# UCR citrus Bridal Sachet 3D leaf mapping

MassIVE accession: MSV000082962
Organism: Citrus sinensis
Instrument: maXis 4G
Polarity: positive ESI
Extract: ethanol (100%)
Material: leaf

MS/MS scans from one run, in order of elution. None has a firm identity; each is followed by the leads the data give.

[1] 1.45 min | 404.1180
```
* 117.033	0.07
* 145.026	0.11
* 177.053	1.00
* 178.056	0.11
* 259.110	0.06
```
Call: Likely O-Feruloylgalactaric acid, COc1cc(C=CC(=O)OC(C(=O)O)C(O)C(O)C(O)C(=O)O)ccc1O (C16H18O11, [M+NH4]+).
Annotated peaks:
  m/z 177.053 C10H9O3+ feruloyl acylium
  m/z 117.033 C8H5O+
Candidates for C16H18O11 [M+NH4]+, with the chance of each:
  O-Feruloylgalactaric acid, COc1cc(C=CC(=O)OC(C(=O)O)C(O)C(O)C(O)C(=O)O)ccc1O 79%
  something else 21%

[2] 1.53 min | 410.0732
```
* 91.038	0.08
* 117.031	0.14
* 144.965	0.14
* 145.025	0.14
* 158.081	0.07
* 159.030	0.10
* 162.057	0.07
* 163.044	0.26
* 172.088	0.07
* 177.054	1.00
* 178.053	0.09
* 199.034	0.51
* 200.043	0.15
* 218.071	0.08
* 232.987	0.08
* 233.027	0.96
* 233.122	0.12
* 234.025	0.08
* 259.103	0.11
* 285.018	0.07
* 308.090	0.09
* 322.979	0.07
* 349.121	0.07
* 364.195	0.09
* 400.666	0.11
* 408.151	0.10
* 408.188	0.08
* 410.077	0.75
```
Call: Tentatively O-Feruloylgalactaric acid, COc1cc(C=CC(=O)OC(C(=O)O)C(O)C(O)C(O)C(=O)O)ccc1O or a related isomer (C16H18O11, [M+Na]+). The selected precursor is its M+1 isotope peak.

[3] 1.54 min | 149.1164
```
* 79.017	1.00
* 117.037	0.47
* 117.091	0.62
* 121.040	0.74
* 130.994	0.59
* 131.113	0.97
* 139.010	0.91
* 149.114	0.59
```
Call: Ion formula probably C7H17O3+. This scan alone may not settle the call.
